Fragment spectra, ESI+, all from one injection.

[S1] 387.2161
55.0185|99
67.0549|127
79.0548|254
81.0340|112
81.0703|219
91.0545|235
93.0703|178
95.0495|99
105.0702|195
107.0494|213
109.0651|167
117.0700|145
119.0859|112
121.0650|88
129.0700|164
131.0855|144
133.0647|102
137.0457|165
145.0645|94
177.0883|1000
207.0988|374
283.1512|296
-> Tentative composition C23H31O5+. A better scan would help confirm this. Retention time: 151 s.
Assigned peaks: 55.0185 C3H3O+; 67.0549 C5H7+; 79.0548 C6H7+; 81.0340 C5H5O+; 81.0703 C6H9+; 91.0545 C7H7+; 93.0703 C7H9+; 95.0495 C6H7O+; 105.0702 C8H9+; 107.0494 C7H7O+; 109.0651 C7H9O+; 117.0700 C9H9+; 119.0859 C9H11+; 121.0650 C8H9O+; 129.0700 C10H9+; 131.0855 C10H11+; 133.0647 C9H9O+; 137.0457 C4H9O5+; 145.0645 C10H9O+

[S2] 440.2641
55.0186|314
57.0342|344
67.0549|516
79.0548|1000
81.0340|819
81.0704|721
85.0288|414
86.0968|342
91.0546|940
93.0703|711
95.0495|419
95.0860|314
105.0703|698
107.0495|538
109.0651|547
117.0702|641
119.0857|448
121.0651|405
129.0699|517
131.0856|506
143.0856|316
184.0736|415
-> Candidate ion formulas, none certain: C23H38NO7+ (score 0.81, explains 100%). Assuming C23H38NO7+: fragments: 143.0856 C11H11+, 131.0856 C10H11+, 129.0699 C10H9+, 121.0651 C8H9O+, 119.0857 C9H11+, 117.0702 C9H9+, 109.0651 C7H9O+, 107.0495 C7H7O+, 105.0703 C8H9+, 95.0860 C7H11+, 95.0495 C6H7O+, 93.0703 C7H9+, 91.0546 C7H7+, 85.0288 C4H5O2+, 81.0704 C6H9+, 81.0340 C5H5O+, 79.0548 C6H7+, 67.0549 C5H7+, 57.0342 C3H5O+, 55.0186 C3H3O+. Retention time: 150 s.

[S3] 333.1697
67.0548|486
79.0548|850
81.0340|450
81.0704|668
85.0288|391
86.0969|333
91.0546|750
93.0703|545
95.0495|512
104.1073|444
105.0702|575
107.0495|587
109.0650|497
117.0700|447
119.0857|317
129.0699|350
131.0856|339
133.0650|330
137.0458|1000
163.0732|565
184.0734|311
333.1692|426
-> Low-mass fragments fit 131.0856 C10H11+, 129.0699 C10H9+, 119.0857 C9H11+, 117.0700 C9H9+, 107.0495 C7H7O+, 105.0702 C8H9+, 104.1073 C5H14NO+, 95.0495 C6H7O+, 93.0703 C7H9+, 91.0546 C7H7+, 86.0969 C5H12N+, 85.0288 C4H5O2+, 81.0704 C6H9+, 81.0340 C5H5O+, 79.0548 C6H7+, 67.0548 C5H7+. Retention time: 140 s.

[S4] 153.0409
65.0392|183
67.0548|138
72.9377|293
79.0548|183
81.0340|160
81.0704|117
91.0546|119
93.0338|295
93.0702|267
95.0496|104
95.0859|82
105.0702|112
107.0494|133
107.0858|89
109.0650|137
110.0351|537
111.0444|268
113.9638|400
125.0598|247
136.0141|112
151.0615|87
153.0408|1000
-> Tentative composition C5H5N4O2+. A better scan would help confirm this. Some main peaks are unassigned, so the spectrum may be mixed. Retention time: 140 s.

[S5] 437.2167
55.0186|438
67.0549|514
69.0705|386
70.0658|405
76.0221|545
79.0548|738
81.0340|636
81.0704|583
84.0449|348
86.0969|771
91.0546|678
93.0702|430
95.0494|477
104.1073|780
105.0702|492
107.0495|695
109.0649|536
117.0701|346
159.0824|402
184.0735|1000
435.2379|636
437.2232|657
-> Low-mass fragments fit 117.0701 C9H9+, 107.0495 C7H7O+, 105.0702 C8H9+, 104.1073 C5H14NO+, 95.0494 C6H7O+, 93.0702 C7H9+, 91.0546 C7H7+, 86.0969 C5H12N+, 84.0449 C4H6NO+, 81.0704 C6H9+, 81.0340 C5H5O+, 79.0548 C6H7+, 70.0658 C4H8N+, 69.0705 C5H9+, 67.0549 C5H7+, 55.0186 C3H3O+. Retention time: 141 s.

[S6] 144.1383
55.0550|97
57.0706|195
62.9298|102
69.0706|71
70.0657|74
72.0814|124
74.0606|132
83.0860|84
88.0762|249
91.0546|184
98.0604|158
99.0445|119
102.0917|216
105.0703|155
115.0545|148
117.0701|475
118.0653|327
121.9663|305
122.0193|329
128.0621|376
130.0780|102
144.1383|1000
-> Composition C8H18NO+; not identified further. A better scan would help confirm this. Some main peaks are unassigned, so the spectrum may be mixed. Retention time: 150 s.

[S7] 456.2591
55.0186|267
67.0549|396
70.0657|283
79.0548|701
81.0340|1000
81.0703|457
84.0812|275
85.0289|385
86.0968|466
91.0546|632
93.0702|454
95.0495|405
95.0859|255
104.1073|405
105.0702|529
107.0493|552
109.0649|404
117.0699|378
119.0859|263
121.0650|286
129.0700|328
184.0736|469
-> Candidate ion formulas, none certain: C23H38NO8+ (score 0.78, explains 100%). Assuming C23H38NO8+: peaks explained: 129.0700 C10H9+, 121.0650 C8H9O+, 119.0859 C9H11+, 117.0699 C9H9+, 109.0649 C7H9O+, 107.0493 C7H7O+, 105.0702 C8H9+, 95.0859 C7H11+, 95.0495 C6H7O+, 93.0702 C7H9+, 91.0546 C7H7+, 85.0289 C4H5O2+, 81.0703 C6H9+, 81.0340 C5H5O+, 79.0548 C6H7+, 67.0549 C5H7+, 55.0186 C3H3O+. Retention time: 144 s.

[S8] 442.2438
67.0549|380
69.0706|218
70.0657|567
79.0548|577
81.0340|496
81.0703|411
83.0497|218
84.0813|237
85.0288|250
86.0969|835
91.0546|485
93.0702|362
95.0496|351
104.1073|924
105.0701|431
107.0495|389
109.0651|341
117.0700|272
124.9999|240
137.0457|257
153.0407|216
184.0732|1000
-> Candidate ion formulas, none certain: C22H36NO8+ (score 0.59, explains 92%). Assuming C22H36NO8+: fragment formulas: 153.0407 C4H9O6+, 137.0457 C4H9O5+, 117.0700 C9H9+, 109.0651 C7H9O+, 107.0495 C7H7O+, 105.0701 C8H9+, 95.0496 C6H7O+, 93.0702 C7H9+, 91.0546 C7H7+, 85.0288 C4H5O2+, 83.0497 C5H7O+, 81.0703 C6H9+, 81.0340 C5H5O+, 79.0548 C6H7+, 69.0706 C5H9+, 67.0549 C5H7+. Retention time: 139 s.

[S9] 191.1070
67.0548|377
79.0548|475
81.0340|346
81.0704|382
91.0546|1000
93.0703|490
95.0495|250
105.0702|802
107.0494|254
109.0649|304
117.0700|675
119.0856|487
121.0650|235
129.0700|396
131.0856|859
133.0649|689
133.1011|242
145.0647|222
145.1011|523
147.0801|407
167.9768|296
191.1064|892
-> Losses from the precursor: CH2O2 to 145.1011, C2H6O to 145.0647, C2H4O2 to 131.0856. Low-mass fragments fit 145.1011 C11H13+, 133.1011 C10H13+, 131.0856 C10H11+, 129.0700 C10H9+, 121.0650 C8H9O+, 119.0856 C9H11+, 117.0700 C9H9+, 107.0494 C7H7O+, 105.0702 C8H9+, 95.0495 C6H7O+, 93.0703 C7H9+, 91.0546 C7H7+, 81.0704 C6H9+, 81.0340 C5H5O+, 79.0548 C6H7+, 67.0548 C5H7+. Retention time: 138 s.

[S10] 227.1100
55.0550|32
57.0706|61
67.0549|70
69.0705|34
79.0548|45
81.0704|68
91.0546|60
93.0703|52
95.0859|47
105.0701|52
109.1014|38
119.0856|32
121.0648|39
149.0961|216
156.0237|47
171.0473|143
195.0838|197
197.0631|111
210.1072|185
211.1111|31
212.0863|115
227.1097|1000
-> Losses from the precursor: CH4O to 195.0838, C4H8 to 171.0473. Low-mass fragments fit 119.0856 C9H11+, 109.1014 C8H13+, 105.0701 C8H9+, 95.0859 C7H11+, 93.0703 C7H9+, 91.0546 C7H7+, 81.0704 C6H9+, 79.0548 C6H7+, 69.0705 C5H9+, 67.0549 C5H7+, 57.0706 C4H9+, 55.0550 C4H7+. Retention time: 150 s.

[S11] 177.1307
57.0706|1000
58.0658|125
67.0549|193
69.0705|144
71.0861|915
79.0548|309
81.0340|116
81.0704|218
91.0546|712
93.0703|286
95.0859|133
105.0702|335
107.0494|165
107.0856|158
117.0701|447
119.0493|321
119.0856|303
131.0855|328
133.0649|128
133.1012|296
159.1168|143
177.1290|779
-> Low-mass fragments fit 71.0861 C5H11+, 57.0706 C4H9+. Retention time: 156 s.

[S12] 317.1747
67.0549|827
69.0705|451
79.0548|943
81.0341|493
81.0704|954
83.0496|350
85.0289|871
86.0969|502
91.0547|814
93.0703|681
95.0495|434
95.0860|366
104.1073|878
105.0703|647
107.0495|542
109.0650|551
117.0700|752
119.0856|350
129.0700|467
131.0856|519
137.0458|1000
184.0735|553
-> Low-mass fragments fit 131.0856 C10H11+, 129.0700 C10H9+, 119.0856 C9H11+, 117.0700 C9H9+, 109.0650 C7H9O+, 107.0495 C7H7O+, 105.0703 C8H9+, 104.1073 C5H14NO+, 95.0860 C7H11+, 95.0495 C6H7O+, 93.0703 C7H9+, 91.0547 C7H7+, 86.0969 C5H12N+, 85.0289 C4H5O2+, 83.0496 C5H7O+, 81.0704 C6H9+, 81.0341 C5H5O+, 79.0548 C6H7+, 69.0705 C5H9+, 67.0549 C5H7+. Retention time: 141 s.

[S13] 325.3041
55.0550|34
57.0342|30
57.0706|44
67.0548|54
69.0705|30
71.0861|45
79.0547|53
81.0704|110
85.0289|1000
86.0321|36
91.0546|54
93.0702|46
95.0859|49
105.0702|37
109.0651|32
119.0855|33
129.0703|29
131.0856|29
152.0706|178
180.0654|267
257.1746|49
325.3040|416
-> Low-mass fragments fit 91.0546 C7H7+, 85.0289 C4H5O2+, 81.0704 C6H9+, 79.0547 C6H7+, 67.0548 C5H7+. Retention time: 155 s.

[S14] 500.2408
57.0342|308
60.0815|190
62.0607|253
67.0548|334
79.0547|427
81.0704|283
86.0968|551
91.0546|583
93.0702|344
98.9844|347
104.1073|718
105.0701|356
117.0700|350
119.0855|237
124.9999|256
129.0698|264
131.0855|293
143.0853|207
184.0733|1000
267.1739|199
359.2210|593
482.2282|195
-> Candidate ion formulas, none certain: C24H39NO8P+ (score 0.74, explains 100%). The first would be C24H38NO8P as [M+H]+. Assuming C24H39NO8P+: peaks explained: 143.0853 C11H11+, 131.0855 C10H11+, 129.0698 C10H9+, 124.9999 C2H6O4P+, 119.0855 C9H11+, 117.0700 C9H9+, 105.0701 C8H9+, 104.1073 C5H14NO+, 98.9844 H4O4P+, 93.0702 C7H9+, 91.0546 C7H7+, 86.0968 C5H12N+, 81.0704 C6H9+, 79.0547 C6H7+, 67.0548 C5H7+, 62.0607 C2H8NO+, 60.0815 C3H10N+, 57.0342 C3H5O+. Retention time: 154 s.

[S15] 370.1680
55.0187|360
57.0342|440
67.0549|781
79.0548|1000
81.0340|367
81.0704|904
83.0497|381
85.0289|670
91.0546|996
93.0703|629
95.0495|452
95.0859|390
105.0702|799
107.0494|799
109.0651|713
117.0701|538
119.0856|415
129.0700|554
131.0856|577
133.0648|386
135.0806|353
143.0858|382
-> Tentative composition C18H28NO5S+. Retention time: 145 s.
Assigned peaks: 55.0187 C3H3O+; 57.0342 C3H5O+; 67.0549 C5H7+; 79.0548 C6H7+; 81.0340 C5H5O+; 81.0704 C6H9+; 83.0497 C5H7O+; 85.0289 C4H5O2+; 91.0546 C7H7+; 93.0703 C7H9+; 95.0495 C6H7O+; 95.0859 C7H11+; 105.0702 C8H9+; 107.0494 C7H7O+; 109.0651 C7H9O+; 117.0701 C9H9+; 119.0856 C9H11+; 129.0700 C10H9+; 131.0856 C10H11+; 133.0648 C9H9O+; 135.0806 C9H11O+; 143.0858 C11H11+

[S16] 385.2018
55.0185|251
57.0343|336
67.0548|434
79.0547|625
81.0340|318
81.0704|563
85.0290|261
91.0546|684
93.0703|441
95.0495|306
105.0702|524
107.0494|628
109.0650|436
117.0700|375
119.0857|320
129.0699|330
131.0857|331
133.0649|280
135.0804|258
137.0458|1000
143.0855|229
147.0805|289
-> Candidate ion formulas, none certain: C24H25N4O+ (score 0.34, explains 96%). Low-mass fragments fit 143.0855 C11H11+, 131.0857 C10H11+, 129.0699 C10H9+, 119.0857 C9H11+, 117.0700 C9H9+, 109.0650 C7H9O+, 107.0494 C7H7O+, 105.0702 C8H9+, 95.0495 C6H7O+, 93.0703 C7H9+, 91.0546 C7H7+, 85.0290 C4H5O2+, 81.0704 C6H9+, 81.0340 C5H5O+, 79.0547 C6H7+, 67.0548 C5H7+, 57.0343 C3H5O+, 55.0185 C3H3O+. Retention time: 148 s.

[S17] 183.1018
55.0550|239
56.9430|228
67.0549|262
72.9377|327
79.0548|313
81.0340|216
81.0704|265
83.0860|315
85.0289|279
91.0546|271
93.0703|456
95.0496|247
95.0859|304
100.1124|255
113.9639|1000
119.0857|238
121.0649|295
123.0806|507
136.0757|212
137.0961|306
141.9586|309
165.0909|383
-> Losses from the precursor: H2O to 165.0909, CH2O2 to 137.0961, C2H4O2 to 123.0806, CH2O2 + H2O to 119.0857. Low-mass fragments fit 119.0857 C9H11+, 95.0859 C7H11+, 95.0496 C6H7O+, 93.0703 C7H9+, 91.0546 C7H7+, 85.0289 C4H5O2+, 83.0860 C6H11+, 81.0704 C6H9+, 81.0340 C5H5O+, 79.0548 C6H7+, 67.0549 C5H7+, 55.0550 C4H7+. Retention time: 142 s.

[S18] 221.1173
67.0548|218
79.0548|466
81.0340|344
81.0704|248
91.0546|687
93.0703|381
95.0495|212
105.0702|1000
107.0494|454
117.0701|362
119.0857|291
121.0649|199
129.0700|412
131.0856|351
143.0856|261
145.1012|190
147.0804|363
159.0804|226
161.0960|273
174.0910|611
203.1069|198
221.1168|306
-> Losses from the precursor: H2O to 203.1069, C2H4O2 to 161.0960. Low-mass fragments fit 145.1012 C11H13+, 143.0856 C11H11+, 131.0856 C10H11+, 129.0700 C10H9+, 119.0857 C9H11+, 117.0701 C9H9+, 107.0494 C7H7O+, 105.0702 C8H9+, 95.0495 C6H7O+, 93.0703 C7H9+, 91.0546 C7H7+, 81.0704 C6H9+, 81.0340 C5H5O+, 79.0548 C6H7+, 67.0548 C5H7+. Retention time: 145 s.

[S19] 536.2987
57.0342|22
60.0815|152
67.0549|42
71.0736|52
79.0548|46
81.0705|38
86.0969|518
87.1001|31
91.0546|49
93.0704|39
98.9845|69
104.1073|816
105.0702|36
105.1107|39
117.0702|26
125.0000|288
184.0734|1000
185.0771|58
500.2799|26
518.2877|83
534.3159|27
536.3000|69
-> Candidate ion formulas, none certain: C25H47NO9P+ (score 0.66, explains 88%). The first would be C25H46NO9P as [M+H]+. Assuming C25H47NO9P+: peaks explained: 518.2877 C25H45NO8P+, 125.0000 C2H6O4P+, 104.1073 C5H14NO+, 98.9845 H4O4P+, 91.0546 C7H7+, 86.0969 C5H12N+, 79.0548 C6H7+, 67.0549 C5H7+, 60.0815 C3H10N+. Retention time: 151 s.

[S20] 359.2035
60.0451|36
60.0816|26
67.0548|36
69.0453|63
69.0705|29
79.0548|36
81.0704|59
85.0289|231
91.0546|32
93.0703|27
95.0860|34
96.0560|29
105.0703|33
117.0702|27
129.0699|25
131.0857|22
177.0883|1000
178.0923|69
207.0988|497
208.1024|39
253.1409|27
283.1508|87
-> Composition C14H27N6O5+; not identified further. Class: Organonitrogen compounds. A better scan would help confirm this. Retention time: 151 s.
Assigned peaks: 69.0453 C3H5N2+; 81.0704 C6H9+; 85.0289 C4H5O2+; 207.0988 C7H15N2O5+; 283.1508 C11H19N6O3+ loss of C3H8O2

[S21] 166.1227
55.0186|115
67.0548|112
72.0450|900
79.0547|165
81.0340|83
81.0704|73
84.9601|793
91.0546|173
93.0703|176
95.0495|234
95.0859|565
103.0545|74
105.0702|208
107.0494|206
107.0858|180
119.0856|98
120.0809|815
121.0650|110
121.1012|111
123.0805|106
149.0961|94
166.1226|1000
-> Tentative composition C10H16NO+. Retention time: 144 s.
Assigned peaks: 55.0186 C3H3O+; 67.0548 C5H7+ loss of C5H9NO; 72.0450 C3H6NO+ loss of C7H10; 79.0547 C6H7+ loss of C4H9NO; 81.0340 C5H5O+ loss of C5H11N; 81.0704 C6H9+ loss of C4H7NO; 91.0546 C7H7+ loss of C3H9NO; 93.0703 C7H9+ loss of C3H7NO; 95.0495 C6H7O+ loss of C4H9N; 95.0859 C7H11+ loss of C3H5NO; 103.0545 C8H7+ loss of C2H9NO; 105.0702 C8H9+ loss of C2H7NO; 107.0494 C7H7O+ loss of C3H9N; 107.0858 C8H11+ loss of C2H5NO; 119.0856 C9H11+ loss of CH5NO; 120.0809 C8H10N+ loss of C2H6O; 121.0650 C8H9O+ loss of C2H7N; 121.1012 C9H13+ loss of CH3NO; 123.0805 C8H11O+ loss of C2H5N; 149.0961 C10H13O+ loss of NH3; 166.1226 C10H16NO+ precursor

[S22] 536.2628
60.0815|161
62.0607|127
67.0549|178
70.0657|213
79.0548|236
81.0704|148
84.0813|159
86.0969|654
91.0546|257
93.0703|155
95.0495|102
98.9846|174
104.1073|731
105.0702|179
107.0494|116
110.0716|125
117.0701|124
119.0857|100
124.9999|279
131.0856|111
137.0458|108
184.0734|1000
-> Low-mass fragments fit 131.0856 C10H11+, 119.0857 C9H11+, 117.0701 C9H9+, 110.0716 C5H8N3+, 107.0494 C7H7O+, 105.0702 C8H9+, 104.1073 C5H14NO+, 95.0495 C6H7O+, 93.0703 C7H9+, 91.0546 C7H7+, 86.0969 C5H12N+, 84.0813 C5H10N+, 81.0704 C6H9+, 79.0548 C6H7+, 70.0657 C4H8N+, 67.0549 C5H7+, 62.0607 C2H8NO+, 60.0815 C3H10N+. Retention time: 143 s.

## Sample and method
Species: Mus musculus
Acquired on: Q Exactive
Preparation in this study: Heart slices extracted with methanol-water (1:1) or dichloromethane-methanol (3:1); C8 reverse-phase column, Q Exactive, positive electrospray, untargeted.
Method: C8 column, positive mode, Q Exactive
Extract: methanol-water (1:1)
Material: heart slices
Latitude and longitude as deposited: 35.19 N, 97.44 W
Project: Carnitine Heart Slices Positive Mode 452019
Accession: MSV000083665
